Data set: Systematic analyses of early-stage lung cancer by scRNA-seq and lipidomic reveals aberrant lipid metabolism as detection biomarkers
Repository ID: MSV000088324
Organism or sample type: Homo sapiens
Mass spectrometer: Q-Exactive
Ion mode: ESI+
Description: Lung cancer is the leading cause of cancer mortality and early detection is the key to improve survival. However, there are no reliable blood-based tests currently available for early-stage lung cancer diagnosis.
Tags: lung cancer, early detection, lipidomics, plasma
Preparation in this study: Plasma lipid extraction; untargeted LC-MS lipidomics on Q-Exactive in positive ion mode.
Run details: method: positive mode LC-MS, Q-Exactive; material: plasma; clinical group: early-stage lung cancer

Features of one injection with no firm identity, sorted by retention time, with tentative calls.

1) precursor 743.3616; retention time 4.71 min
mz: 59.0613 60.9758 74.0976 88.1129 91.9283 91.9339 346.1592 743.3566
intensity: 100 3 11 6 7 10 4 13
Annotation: Low-mass fragments fit 88.1129 C5H14N+, 74.0976 C4H12N+, 59.0613 C2H7N2+.

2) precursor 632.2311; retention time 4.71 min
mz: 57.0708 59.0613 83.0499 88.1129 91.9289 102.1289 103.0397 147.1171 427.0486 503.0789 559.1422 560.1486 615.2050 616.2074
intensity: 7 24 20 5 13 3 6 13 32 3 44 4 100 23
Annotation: Mass differences fit NH3 to 615.2050. Low-mass fragments fit 147.1171 C11H15+, 103.0397 C4H7O3+, 88.1129 C5H14N+, 59.0613 C2H7N2+, 57.0708 C4H9+.

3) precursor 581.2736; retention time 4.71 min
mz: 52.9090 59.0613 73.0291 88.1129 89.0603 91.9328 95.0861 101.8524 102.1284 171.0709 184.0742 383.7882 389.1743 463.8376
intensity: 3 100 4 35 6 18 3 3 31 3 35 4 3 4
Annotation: Low-mass fragments fit 102.1284 C6H16N+, 89.0603 C4H9O2+, 88.1129 C5H14N+, 59.0613 C2H7N2+.
